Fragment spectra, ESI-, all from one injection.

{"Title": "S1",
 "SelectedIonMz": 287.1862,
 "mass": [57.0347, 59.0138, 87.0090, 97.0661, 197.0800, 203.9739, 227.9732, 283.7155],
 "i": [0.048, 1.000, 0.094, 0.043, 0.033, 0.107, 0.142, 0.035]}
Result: Tentative composition C15H27O5-. This ion alone may not settle the call. Confidence 0.76. The spectrum may be mixed. tR 4.9 min. CE 30.
Peak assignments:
- m/z 97.0661 C6H9O-
- m/z 87.0090 C3H3O3-
- m/z 59.0138 C2H3O2-
- m/z 57.0347 C3H5O-

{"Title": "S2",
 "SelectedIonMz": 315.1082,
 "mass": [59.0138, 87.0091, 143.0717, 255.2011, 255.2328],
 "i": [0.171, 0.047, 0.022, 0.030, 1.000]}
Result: Composition C14H19O8-; not identified further. This ion alone may not settle the call. Some main peaks are unassigned, so the spectrum may be mixed. The spectrum may be mixed. tR 4.9 min. CE 30.

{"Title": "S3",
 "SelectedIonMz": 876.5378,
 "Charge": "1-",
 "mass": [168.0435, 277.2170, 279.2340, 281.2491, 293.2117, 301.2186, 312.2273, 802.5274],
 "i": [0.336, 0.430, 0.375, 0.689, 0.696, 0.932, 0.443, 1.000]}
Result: Tentative composition C48H79NO11P-. Confidence 0.64. tR 4.8 min. CE 30.
Peak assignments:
- m/z 293.2117 C18H29O3-
- m/z 281.2491 C18H33O2-
- m/z 277.2170 C18H29O2-
- m/z 168.0435 C4H11NO4P-

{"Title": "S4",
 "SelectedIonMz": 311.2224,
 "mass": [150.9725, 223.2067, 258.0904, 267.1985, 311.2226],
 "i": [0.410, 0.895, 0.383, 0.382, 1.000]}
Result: Composition C18H31O4-; not identified further. The spectrum may be mixed. tR 4.8 min. CE 30.

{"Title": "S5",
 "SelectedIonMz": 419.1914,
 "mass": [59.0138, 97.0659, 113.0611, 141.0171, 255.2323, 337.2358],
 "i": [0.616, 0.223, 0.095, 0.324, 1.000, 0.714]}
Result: Composition C19H31O10-; not identified further. A better scan would help confirm this. Confidence 0.95. The spectrum may be mixed. tR 4.8 min. CE 30.
Peak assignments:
- m/z 113.0611 C6H9O2-
- m/z 97.0659 C6H9O-
- m/z 59.0138 C2H3O2-

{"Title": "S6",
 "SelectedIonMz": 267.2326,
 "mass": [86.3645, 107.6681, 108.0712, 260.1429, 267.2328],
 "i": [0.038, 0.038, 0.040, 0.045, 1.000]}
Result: Composition C17H31O2-; not identified further. A better scan would help confirm this. tR 4.8 min. CE 30.

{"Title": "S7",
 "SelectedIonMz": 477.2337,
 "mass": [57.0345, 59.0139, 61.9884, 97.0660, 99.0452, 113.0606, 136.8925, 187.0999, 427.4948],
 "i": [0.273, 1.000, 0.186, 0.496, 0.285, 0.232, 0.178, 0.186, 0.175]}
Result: Composition C22H37O11-; not identified further. A better scan would help confirm this. Confidence 0.94. The spectrum may be mixed. tR 4.9 min. CE 30.
Peak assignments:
- m/z 113.0606 C6H9O2-
- m/z 99.0452 C5H7O2-
- m/z 97.0660 C6H9O-
- m/z 59.0139 C2H3O2-
- m/z 57.0345 C3H5O-

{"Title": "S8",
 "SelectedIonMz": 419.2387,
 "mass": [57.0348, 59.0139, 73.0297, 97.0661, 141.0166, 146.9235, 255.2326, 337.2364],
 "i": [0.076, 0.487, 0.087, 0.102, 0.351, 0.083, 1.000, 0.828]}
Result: No confident match or formula. tR 4.8 min. CE 30.

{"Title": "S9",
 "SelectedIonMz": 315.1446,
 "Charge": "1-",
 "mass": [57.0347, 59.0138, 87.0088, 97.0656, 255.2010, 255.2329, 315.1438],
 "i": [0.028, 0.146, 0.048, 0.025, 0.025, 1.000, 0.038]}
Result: Composition C15H23O7-; not identified further. This ion alone may not settle the call. Some main peaks are unassigned, so the spectrum may be mixed. tR 4.9 min. CE 30.

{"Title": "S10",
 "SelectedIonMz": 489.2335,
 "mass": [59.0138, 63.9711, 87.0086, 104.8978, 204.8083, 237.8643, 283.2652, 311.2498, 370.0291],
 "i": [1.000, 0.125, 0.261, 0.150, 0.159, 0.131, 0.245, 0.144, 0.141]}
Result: Tentative composition C23H37O11-. This ion alone may not settle the call. Confidence 0.84. The spectrum may be mixed. tR 4.9 min. CE 30.
Peak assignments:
- m/z 87.0086 C3H3O3-
- m/z 59.0138 C2H3O2-

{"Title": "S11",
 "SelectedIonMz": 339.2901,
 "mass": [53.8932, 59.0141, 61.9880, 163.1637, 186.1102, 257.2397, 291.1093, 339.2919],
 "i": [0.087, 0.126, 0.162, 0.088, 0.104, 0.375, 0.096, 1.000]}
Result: Composition C21H39O3-; not identified further. A better scan would help confirm this. The spectrum may be mixed. tR 4.8 min. CE 30.

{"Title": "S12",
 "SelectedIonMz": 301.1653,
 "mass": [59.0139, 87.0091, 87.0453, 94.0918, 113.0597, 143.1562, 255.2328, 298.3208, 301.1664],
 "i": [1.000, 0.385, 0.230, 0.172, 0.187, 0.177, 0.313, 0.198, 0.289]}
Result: Composition C15H25O6-; not identified further. A better scan would help confirm this. Confidence 0.97. The spectrum may be mixed. tR 4.9 min. CE 30.
Peak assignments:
- m/z 301.1664 C15H25O6- precursor
- m/z 87.0453 C4H7O2-
- m/z 87.0091 C3H3O3-
- m/z 59.0139 C2H3O2-

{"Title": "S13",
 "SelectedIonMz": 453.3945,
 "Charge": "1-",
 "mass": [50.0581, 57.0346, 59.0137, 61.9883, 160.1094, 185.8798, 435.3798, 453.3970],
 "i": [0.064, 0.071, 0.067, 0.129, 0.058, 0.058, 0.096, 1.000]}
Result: Composition C28H53O4-; not identified further. A better scan would help confirm this. tR 4.8 min. CE 30.

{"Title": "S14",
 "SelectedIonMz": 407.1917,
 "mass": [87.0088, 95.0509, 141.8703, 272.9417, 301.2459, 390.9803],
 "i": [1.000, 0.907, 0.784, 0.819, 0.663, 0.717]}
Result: Tentative composition C18H31O10-. A better scan would help confirm this. Some main peaks are unassigned, so the spectrum may be mixed. tR 4.8 min. CE 30.

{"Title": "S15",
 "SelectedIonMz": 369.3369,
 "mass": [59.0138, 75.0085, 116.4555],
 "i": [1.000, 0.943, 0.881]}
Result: Composition C23H45O3-; not identified further. A better scan would help confirm this. Confidence 0.96. The spectrum may be mixed. tR 4.8 min. CE 30.
Peak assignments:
- m/z 75.0085 C2H3O3-
- m/z 59.0138 C2H3O2-

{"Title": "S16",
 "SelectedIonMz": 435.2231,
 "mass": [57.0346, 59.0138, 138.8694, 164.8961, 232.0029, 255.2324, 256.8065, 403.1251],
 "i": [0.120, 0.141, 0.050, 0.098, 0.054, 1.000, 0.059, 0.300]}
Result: Tentative composition C20H35O10-. This ion alone may not settle the call. Confidence 0.75. The spectrum may be mixed. tR 4.8 min. CE 30.
Peak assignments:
- m/z 255.2324 C16H31O2-
- m/z 59.0138 C2H3O2-
- m/z 57.0346 C3H5O-

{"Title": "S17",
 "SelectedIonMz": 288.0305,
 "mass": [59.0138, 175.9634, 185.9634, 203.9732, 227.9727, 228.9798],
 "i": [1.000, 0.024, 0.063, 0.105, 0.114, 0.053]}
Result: Ranked ion formulas (unconfirmed): C11H12Cl2N3O2- 0.11. The spectrum may be mixed. tR 4.9 min. CE 30.

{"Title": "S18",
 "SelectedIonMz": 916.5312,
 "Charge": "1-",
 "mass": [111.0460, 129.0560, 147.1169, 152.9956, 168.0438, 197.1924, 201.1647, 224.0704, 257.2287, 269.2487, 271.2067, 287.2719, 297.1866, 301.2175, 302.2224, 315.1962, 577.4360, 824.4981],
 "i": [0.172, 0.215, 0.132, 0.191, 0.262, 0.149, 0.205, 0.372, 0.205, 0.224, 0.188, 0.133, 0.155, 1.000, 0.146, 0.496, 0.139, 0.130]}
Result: Tentative composition C48H80NNaO12P-. This ion alone may not settle the call. Confidence 0.74. tR 4.9 min. CE 30.
Peak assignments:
- m/z 577.4360 C33H63NaO4P-
- m/z 315.1962 C20H27O3-
- m/z 301.2175 C20H29O2-
- m/z 297.1866 C20H25O2-
- m/z 271.2067 C19H27O-
- m/z 269.2487 C17H33O2-
- m/z 201.1647 C15H21-
- m/z 147.1169 C11H15-
- m/z 129.0560 C6H9O3-
- m/z 111.0460 C6H7O2-

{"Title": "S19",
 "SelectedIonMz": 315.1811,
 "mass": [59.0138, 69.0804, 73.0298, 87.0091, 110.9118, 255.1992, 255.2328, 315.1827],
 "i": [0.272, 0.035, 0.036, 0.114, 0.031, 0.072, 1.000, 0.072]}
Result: Tentative composition C16H27O6-. This ion alone may not settle the call. Some main peaks are unassigned, so the spectrum may be mixed. The spectrum may be mixed. tR 4.8 min. CE 30.

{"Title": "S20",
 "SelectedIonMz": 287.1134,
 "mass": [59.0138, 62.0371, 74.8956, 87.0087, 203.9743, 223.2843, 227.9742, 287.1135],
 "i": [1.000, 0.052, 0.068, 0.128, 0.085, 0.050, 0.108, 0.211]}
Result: Tentative composition C13H19O7-. Confidence 0.56. tR 4.8 min. CE 30.
Peak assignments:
- m/z 287.1135 C13H19O7- precursor
- m/z 87.0087 C3H3O3-
- m/z 59.0138 C2H3O2-

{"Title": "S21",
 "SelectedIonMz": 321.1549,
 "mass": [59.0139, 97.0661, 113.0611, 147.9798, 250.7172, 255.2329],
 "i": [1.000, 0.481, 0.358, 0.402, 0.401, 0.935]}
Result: Tentative composition C14H25O8-. Confidence 0.72. tR 4.9 min. CE 30.
Peak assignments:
- m/z 113.0611 C6H9O2-
- m/z 97.0661 C6H9O-
- m/z 59.0139 C2H3O2-

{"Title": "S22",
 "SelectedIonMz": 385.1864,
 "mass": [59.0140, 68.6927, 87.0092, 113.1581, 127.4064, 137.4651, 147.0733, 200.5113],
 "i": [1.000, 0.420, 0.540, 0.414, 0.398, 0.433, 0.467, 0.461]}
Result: Tentative composition C19H29O8-. Some main peaks are unassigned, so the spectrum may be mixed. The spectrum may be mixed. tR 4.8 min. CE 30.

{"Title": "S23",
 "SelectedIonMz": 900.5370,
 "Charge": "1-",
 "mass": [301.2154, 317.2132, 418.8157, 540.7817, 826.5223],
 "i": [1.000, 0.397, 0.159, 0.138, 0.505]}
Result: Tentative composition C50H79NO11P-. A better scan would help confirm this. tR 4.8 min. CE 30.

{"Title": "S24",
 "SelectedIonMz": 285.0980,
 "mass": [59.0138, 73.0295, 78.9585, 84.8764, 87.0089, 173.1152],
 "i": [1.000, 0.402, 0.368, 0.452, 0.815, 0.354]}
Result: Tentative composition C13H17O7-. A better scan would help confirm this. Confidence 0.89. The spectrum may be mixed. tR 4.9 min. CE 30.
Peak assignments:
- m/z 87.0089 C3H3O3-
- m/z 73.0295 C3H5O2-
- m/z 59.0138 C2H3O2-

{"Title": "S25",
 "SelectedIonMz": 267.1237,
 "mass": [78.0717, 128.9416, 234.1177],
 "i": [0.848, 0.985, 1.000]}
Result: Tentative composition C14H19O5-. This ion alone may not settle the call. The spectrum may be mixed. tR 4.8 min. CE 30.

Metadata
Instrument: Thermo Orbitrap ID-X Tribrid
Run type: pooled QC
Method: negative mode lipidomics, C18
Sample: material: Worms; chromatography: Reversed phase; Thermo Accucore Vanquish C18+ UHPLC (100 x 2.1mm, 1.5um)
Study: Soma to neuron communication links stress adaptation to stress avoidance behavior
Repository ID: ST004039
